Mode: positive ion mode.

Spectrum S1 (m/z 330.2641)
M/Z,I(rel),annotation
189.1122,999,C9H17O4+
125.0962,739,C8H13O+
97.1014,547,C7H13+
98.9843,530,
277.2160,521,C18H29O2+
81.0702,442,C6H9+
207.1248,331,
124.0873,274,
165.1159,259,C10H15NO+•
135.1186,209,
90.9776,209,
83.0863,206,C6H11+
93.0709,199,C7H9+
84.9607,198,
Interpretation: Ion formula probably C18H36NO4+. Confidence 0.83. Retention time: 282 s.

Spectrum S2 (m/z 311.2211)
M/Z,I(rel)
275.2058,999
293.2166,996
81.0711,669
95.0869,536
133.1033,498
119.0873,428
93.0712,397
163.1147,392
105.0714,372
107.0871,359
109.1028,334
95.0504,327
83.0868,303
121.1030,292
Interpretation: Composition C18H31O4+; not identified further. This scan alone may not settle the call. Retention time: 282 s.

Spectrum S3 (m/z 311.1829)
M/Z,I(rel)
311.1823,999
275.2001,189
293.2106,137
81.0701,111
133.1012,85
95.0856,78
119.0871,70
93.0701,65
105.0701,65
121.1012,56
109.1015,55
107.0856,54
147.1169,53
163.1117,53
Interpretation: By mass alone: 147.1169 C11H15+, 133.1012 C10H13+, 121.1012 C9H13+, 109.1015 C8H13+, 107.0856 C8H11+, 105.0701 C8H9+, 95.0856 C7H11+, 93.0701 C7H9+, 81.0701 C6H9+. Retention time: 282 s.

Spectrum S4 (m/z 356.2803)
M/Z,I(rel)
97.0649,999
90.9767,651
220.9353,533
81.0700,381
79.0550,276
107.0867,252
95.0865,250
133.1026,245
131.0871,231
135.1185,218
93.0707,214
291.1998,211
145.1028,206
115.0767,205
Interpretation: Ion formula probably C20H38NO4+. This scan alone may not settle the call. Retention time: 283 s.

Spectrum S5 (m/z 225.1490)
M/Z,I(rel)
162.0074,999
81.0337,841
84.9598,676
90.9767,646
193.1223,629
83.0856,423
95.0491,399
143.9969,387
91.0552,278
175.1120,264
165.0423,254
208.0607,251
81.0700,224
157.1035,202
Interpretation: C13H21O3+; most likely C13H20O3 as [M+H]+. No structure assigned. Retention time: 283 s.

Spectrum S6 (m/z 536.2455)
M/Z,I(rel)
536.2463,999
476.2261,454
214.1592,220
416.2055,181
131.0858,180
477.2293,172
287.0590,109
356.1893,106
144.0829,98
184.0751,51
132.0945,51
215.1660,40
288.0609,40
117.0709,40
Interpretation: Losses from the precursor: C2H4O2 to 476.2261. By mass alone: 131.0858 C10H11+. Retention time: 283 s.

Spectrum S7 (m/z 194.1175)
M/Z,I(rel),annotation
194.1176,999,C11H16NO2+ (precursor)
178.0499,650,
135.0441,524,C8H7O2+
150.0551,430,C8H8NO2+
113.9637,149,
131.9742,81,
166.0501,53,
136.0475,48,
140.0706,43,C7H10NO2+
107.0492,40,C7H7O+
122.0602,35,C7H8NO+
95.0492,33,C6H7O+
137.0472,29,
81.0701,28,C6H9+
Interpretation: Composition C11H16NO2+; not identified further. Confidence 0.97. Retention time: 284 s.

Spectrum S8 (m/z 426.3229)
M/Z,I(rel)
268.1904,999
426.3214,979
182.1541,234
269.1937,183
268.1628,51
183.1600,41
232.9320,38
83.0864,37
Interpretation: Ranked ion formulas (unconfirmed): C24H44NO5+ (score 0.41, explains 43%). Retention time: 284 s.

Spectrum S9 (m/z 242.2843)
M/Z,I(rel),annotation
242.2842,999,C16H36N+ (precursor)
130.1590,84,C8H20N+
193.1252,14,
211.1355,11,
226.2557,7,
159.9709,6,
131.1635,5,
197.0138,5,
Interpretation: Composition C16H36N+; not identified further. This scan alone may not settle the call. Confidence 0.98. Retention time: 284 s.

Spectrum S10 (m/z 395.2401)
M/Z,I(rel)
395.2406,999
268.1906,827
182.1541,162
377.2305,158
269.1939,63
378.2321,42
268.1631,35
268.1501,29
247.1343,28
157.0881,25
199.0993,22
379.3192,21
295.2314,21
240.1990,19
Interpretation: Ion formula probably C20H36NaO6+. This scan alone may not settle the call. Retention time: 285 s.

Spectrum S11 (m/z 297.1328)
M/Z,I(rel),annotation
133.0650,999,C9H9O+
232.9284,239,
250.9386,160,
134.0683,135,
280.2633,45,
132.0463,41,
204.9372,40,
176.9408,37,
84.9607,36,
105.0711,31,
81.0709,31,
214.9212,30,
222.9473,30,
95.0866,27,
Interpretation: C15H21O6+; most likely C15H20O6 as [M+H]+. No structure assigned. Confidence 0.86. Retention time: 285 s.

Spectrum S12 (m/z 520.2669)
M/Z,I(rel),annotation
335.2581,999,C21H35O3+
336.2618,295,
184.0735,230,C5H15NO4P+
81.0701,214,C6H9+
95.0856,200,C7H11+
93.0701,154,C7H9+
109.1015,109,C8H13+
121.1025,90,
79.0551,87,C6H7+
107.0867,78,
353.0665,68,
88.0401,61,C3H6NO2+
123.1182,61,
83.0863,60,C6H11+
Interpretation: C24H43NO9P+; most likely C24H42NO9P as [M+H]+. No structure assigned. Confidence 0.97. Retention time: 286 s.

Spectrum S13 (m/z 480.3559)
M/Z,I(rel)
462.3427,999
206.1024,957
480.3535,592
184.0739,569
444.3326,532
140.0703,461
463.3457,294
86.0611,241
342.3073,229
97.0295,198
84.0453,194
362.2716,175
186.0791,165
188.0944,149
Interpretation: Unassigned. Retention time: 287 s.

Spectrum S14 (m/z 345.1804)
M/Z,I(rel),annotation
313.1544,999,C18H21N2O3+
173.0713,420,C10H9N2O+
175.0507,383,C9H7N2O2+
285.1590,311,C17H21N2O2+
273.1847,259,C18H25O2+
314.1584,259,
189.1123,200,C9H17O4+
147.0558,193,C8H7N2O+
125.0978,187,
97.1013,181,C7H13+
201.0659,157,C11H9N2O2+
215.0853,106,C17H11+
95.0867,91,
81.0707,83,C6H9+
Interpretation: Ion formula probably C19H25N2O4+. The call may need more than this one scan. Confidence 0.64. Retention time: 287 s.

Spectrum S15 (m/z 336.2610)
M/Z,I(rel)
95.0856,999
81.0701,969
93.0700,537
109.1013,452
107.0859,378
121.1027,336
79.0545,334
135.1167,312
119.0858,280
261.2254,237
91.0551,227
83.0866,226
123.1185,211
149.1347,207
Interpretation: Ion formula probably C21H35O3+. The selected precursor is its M+1 isotope peak. Confidence 0.89. Retention time: 287 s.

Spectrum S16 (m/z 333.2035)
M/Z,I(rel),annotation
333.2036,999,C18H30NaO4+ (precursor)
95.0857,115,C7H11+
81.0701,104,C6H9+
109.1016,59,C8H13+
93.0701,54,C7H9+
121.1013,45,C9H13+
107.0857,43,C8H11+
261.2211,35,
135.1184,32,
123.1184,29,
243.2146,29,
149.1341,28,
133.1029,27,
91.0553,26,C7H7+
Interpretation: Ion formula probably C18H30NaO4+. Confidence 0.56. Retention time: 287 s.

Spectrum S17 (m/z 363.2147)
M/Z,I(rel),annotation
363.2147,999,C19H32NaO5+ (precursor)
273.1853,53,C18H25O2+
125.0963,48,C8H13O+
189.1122,42,C9H17O4+
235.1344,39,
97.1024,38,
137.0591,28,C8H9O2+
81.0707,25,C6H9+
149.0258,22,
90.9777,22,
291.1988,11,
83.0863,11,C6H11+
119.0870,10,
107.0866,9,
Interpretation: C19H32NaO5+; most likely C19H32O5 as [M+Na]+. No structure assigned. This scan alone may not settle the call. Confidence 0.81. Retention time: 289 s.

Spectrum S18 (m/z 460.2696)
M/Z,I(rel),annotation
119.0856,999,C9H11+
135.0805,241,C9H11O+
120.0889,107,
107.0856,55,C8H11+
415.2118,36,
129.0547,27,
136.0839,25,
281.1381,25,
147.0653,20,
Interpretation: C26H38NO6+; most likely C26H34O6 as [M+NH4]+. No structure assigned. This scan alone may not settle the call. Confidence 0.72. Retention time: 290 s.

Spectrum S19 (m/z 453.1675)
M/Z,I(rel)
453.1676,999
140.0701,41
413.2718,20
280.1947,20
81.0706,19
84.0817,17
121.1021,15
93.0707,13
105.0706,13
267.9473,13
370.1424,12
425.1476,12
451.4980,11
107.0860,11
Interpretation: By mass alone: 107.0860 C8H11+, 105.0706 C8H9+, 93.0707 C7H9+, 81.0706 C6H9+. Retention time: 291 s.

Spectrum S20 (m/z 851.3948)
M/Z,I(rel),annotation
437.1936,999,C24H30NaO6+
575.5035,453,
438.1977,288,
81.0700,123,C6H9+
95.0856,106,C7H11+
573.4899,89,
109.1012,73,C8H13+
576.5184,65,
574.5012,65,
83.0864,49,C6H11+
97.1019,34,
93.0705,32,
121.1026,21,
85.1020,21,
Interpretation: Ion formula probably C48H60NaO12+. Confidence 0.56. Retention time: 291 s.

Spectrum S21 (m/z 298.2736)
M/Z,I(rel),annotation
280.2632,999,C18H34NO+
281.2665,276,
95.0856,113,C7H11+
81.0701,111,C6H9+
250.2530,110,C17H32N+
262.2528,58,C18H32N+
79.0545,56,C6H7+
93.0699,55,C7H9+
109.1012,53,C8H13+
83.0857,47,C6H11+
82.0653,43,C5H8N+
91.0543,43,C7H7+
121.1012,40,C9H13+
107.0856,39,
Interpretation: Tentatively the lipid SPB 18:2;O2 (C18H35NO2, [M+H]+). Confidence 0.61. Retention time: 292 s.

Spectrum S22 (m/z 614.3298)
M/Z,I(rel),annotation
337.2737,999,C21H37O3+
338.2772,280,
81.0701,122,C6H9+
95.0856,118,C7H11+
109.1013,65,C8H13+
83.0857,50,C6H11+
97.1014,42,C7H13+
93.0700,41,C7H9+
121.1013,38,
133.1013,35,
123.1169,32,
107.0856,30,
119.0856,27,
79.0544,26,
Interpretation: Tentatively the lipid LPI 18:2 (C27H49O12P, [M+NH4]+). Confidence 0.59. Retention time: 292 s.

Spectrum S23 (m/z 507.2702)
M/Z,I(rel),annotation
335.2581,999,C21H35O3+
336.2615,347,
81.0702,288,C6H9+
95.0857,264,C7H11+
93.0701,154,C7H9+
109.1013,138,C8H13+
107.0855,117,C8H11+
79.0545,114,C6H7+
121.1014,93,C9H13+
184.0739,85,
98.9844,81,H4O4P+
135.1173,68,C10H15+
119.0870,66,
149.1344,57,
Interpretation: Likely the lipid LPG 18:3 (C24H43O9P, [M+H]+). Confidence 0.74. Retention time: 293 s.

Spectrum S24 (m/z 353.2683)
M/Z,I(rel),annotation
261.2211,999,C18H29O+
81.0701,883,C6H9+
95.0856,698,C7H11+
109.1013,487,C8H13+
121.1013,470,C9H13+
93.0700,396,C7H9+
230.1399,371,
107.0858,368,C8H11+
135.1186,361,
243.2150,339,
259.1156,294,
149.1330,292,C11H17+
79.0544,278,C6H7+
291.1955,277,C18H27O3+
Interpretation: Tentatively the lipid MG 18:3 (C21H36O4, [M+H]+). Confidence 0.55. Retention time: 293 s.

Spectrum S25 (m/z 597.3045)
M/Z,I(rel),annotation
337.2737,999,C21H37O3+
338.2772,296,
81.0701,253,C6H9+
155.0106,248,C3H8O5P+
95.0856,245,C7H11+
98.9843,142,H4O4P+
109.1013,124,C8H13+
93.0700,98,C7H9+
83.0857,85,C6H11+
121.1013,80,C9H13+
263.2369,79,C18H31O+
107.0856,73,C8H11+
123.1169,62,C9H15+
79.0545,59,C6H7+
Interpretation: Tentatively the lipid LPI 18:2 (C27H49O12P, [M+H]+). Confidence 0.64. Retention time: 294 s.

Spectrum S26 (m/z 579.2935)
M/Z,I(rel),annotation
155.0106,999,C3H8O5P+
337.2739,559,C21H37O3+
98.9843,395,H4O4P+
81.0702,293,C6H9+
95.0857,273,C7H11+
263.2371,194,C18H31O+
109.1014,170,C8H13+
338.2770,160,
245.2265,107,C18H29+
93.0700,101,C7H9+
121.1013,96,C9H13+
317.0639,77,C9H18O10P+
123.1183,76,
107.0857,75,C8H11+
Interpretation: Ion formula probably C27H48O11P+. Confidence 0.81. Retention time: 295 s.

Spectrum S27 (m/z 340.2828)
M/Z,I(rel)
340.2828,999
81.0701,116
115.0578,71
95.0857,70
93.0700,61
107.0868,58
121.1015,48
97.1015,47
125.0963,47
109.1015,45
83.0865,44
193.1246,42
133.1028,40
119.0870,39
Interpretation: Ion formula probably C18H39NNaO3+. This scan alone may not settle the call. Retention time: 295 s.

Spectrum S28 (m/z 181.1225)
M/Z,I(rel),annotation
111.0442,999,C6H7O2+
113.9638,360,
125.0598,335,C7H9O2+
181.1223,245,C11H17O2+ (precursor)
107.0856,222,C8H11+
135.0806,207,C9H11O+
163.1119,202,C11H15O+
135.1169,200,C10H15+
145.1013,197,C11H13+
131.9744,159,
140.0691,142,
93.0700,136,C7H9+
95.0857,135,C7H11+
83.0494,94,C5H7O+
Interpretation: C11H17O2+; most likely C11H16O2 as [M+H]+. No structure assigned. Confidence 0.75. Retention time: 296 s.

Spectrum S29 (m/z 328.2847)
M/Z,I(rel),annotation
328.2846,999,C19H38NO3+ (precursor)
75.0637,526,
95.0857,352,C7H11+
81.0701,345,C6H9+
109.1013,299,C8H13+
280.2636,270,C18H34NO+
310.2736,237,C19H36NO2+
93.0700,233,C7H9+
98.9842,206,
86.0602,163,C4H8NO+
83.0857,162,C6H11+
173.1175,156,C9H17O3+
292.2629,151,C19H34NO+
121.1013,149,C9H13+
Interpretation: Composition C19H38NO3+; not identified further. This scan alone may not settle the call. Confidence 0.97. Retention time: 297 s.

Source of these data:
Species: Zea mays
Instrument: Q-Exactive
Study design: Corn tissue was incubated with Bacillus subtilis and compared with untreated control corn. Plant tissues were dissected and extracted with methanol for untargeted LC-MS/MS profiling, with samples arranged in multi-well plates.
Preparation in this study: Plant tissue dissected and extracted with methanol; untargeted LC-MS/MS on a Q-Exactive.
Material: corn plant tissue
Extract: methanol
Treatment: untreated control
Study: Corn-Bacillus Interaction V
MassIVE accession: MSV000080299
